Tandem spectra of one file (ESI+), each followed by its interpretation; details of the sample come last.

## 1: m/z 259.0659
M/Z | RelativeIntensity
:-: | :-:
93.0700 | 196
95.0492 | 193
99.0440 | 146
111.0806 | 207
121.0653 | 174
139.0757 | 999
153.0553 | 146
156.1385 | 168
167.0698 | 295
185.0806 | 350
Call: Small ions: 121.0653 C8H9O+. RT 2.0 min.

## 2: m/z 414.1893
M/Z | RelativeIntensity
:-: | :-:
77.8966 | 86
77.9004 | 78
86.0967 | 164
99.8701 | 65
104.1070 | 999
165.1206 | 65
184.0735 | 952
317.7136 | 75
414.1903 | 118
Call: Fragments: 184.0735 C5H15NO4P+, 104.1070 C5H14NO+, 86.0967 C5H12N+. A weak lead: LPC 8:1;O2, C16H32NO9P, [M+H]+. Estimated probability 0.67. RT 2.1 min.

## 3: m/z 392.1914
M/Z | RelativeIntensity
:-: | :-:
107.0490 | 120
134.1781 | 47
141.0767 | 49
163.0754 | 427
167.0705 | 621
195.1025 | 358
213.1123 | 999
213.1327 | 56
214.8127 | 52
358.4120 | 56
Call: Fragments: 213.1123 C11H17O4+, 195.1025 C11H15O3+, 167.0705 C9H11O3+, 163.0754 C10H11O2+, 107.0490 C7H7O+. Tentatively Dihydrosyringin, COc1cc(CCCO)cc(OC)c1OC1OC(CO)C(O)C(O)C1O or a related isomer (C17H26O9, [M+NH4]+). Estimated probability 0.58. RT 2.0 min.
Possible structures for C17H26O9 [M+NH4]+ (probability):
- Dihydrosyringin, COc1cc(CCCO)cc(OC)c1OC1OC(CO)C(O)C(O)C1O 58%
- not listed 42%

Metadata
Species: Homo sapiens
Instrument: Q Exactive
Sample: material: skin swab
Study: Pharm vs Control Skin study
Tags: Skin, Metabolomics, Drugs
